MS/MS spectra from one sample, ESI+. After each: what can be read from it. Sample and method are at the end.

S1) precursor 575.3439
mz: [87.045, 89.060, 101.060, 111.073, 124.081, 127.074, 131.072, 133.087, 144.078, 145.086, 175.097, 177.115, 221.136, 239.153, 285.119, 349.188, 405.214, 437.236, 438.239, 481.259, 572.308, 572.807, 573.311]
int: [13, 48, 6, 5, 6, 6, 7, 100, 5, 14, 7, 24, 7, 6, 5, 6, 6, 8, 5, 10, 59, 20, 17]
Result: Small ions: 89.060 C4H9O2+, 87.045 C4H7O2+. It comes off at 235 s.

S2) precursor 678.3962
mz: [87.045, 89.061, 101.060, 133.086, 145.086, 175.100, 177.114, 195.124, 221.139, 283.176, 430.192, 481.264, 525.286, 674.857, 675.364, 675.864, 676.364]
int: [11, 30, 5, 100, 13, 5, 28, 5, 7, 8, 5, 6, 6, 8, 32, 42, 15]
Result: Small ions: 89.061 C4H9O2+, 87.045 C4H7O2+. It comes off at 236 s.

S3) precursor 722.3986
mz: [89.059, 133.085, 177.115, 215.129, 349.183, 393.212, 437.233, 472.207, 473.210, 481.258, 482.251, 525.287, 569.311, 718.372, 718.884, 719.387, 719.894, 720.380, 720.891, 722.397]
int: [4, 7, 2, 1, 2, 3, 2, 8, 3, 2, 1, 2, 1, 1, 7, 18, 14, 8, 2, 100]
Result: Tentative composition C34H60NO15+. It comes off at 239 s.

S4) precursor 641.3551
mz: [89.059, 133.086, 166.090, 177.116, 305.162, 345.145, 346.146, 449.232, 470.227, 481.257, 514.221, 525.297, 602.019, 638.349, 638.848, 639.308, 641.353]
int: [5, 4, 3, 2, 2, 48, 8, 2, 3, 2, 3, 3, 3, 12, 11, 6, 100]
label: [null, null, null, null, null, "C18H21N2O5+", null, null, null, null, "C26H32N3O8+", null, null, null, null, null, "C34H49N4O8+ precursor"]
Result: Tentative composition C34H49N4O8+. This ion alone may not settle the call. It comes off at 239 s.

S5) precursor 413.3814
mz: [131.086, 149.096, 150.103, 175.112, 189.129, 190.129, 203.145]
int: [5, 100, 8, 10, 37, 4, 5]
label: ["C10H11+", "C10H13O+", null, "C12H15O+", "C13H17O+", null, "C14H19O+"]
Result: [M+H-H2O]+ of C29H50O2; a weak lead is alpha-Tocopherol, Cc1c(C)c2c(c(C)c1O)CCC(C)(CCCC(C)CCCC(C)CCCC(C)C)O2 or something close to it. It comes off at 475 s.
Candidates, with the chance of each: alpha-Tocopherol, Cc1c(C)c2c(c(C)c1O)CCC(C)(CCCC(C)CCCC(C)CCCC(C)C)O2 as [M+H-H2O]+ 0.61 | 2,5,7,8-tetramethyl-2-(4,8,12-trimethyltridecyl)chromene, Cc1cc(C)c2c(c1C)OC(C)(CCCC(C)CCCC(C)CCCC(C)C)C=C2 as [M+H]+ (in silico) 0.04 | 2-hexadecyl-2,5,7,8-tetramethyl-3,4-dihydrochromen-6-ol, CCCCCCCCCCCCCCCCC1(C)CCc2c(C)c(O)c(C)c(C)c2O1 as [M+H-H2O]+ 0.03 | Cc1cc(C)c2c(c1C)OC(C)(CCCC(C)CCCC(C)CCCC(C)C)C(O)C2 as [M+H-H2O]+ 0.03 | Cc1c(C)c2c(c(C)c1O)CC(C)(CCCC(C)CCCC(C)CCCC(C)C)OC2 as [M+H-H2O]+ 0.03 | none of these 0.26

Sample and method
Organism: Homo sapiens
Mass spectrometer: impact
Sample: clinical group: ulcerative colitis; treatment: surgery (ileocolonic resection or colectomy); material: feces
Study: SEED Grants - IBD Fecal
Accession: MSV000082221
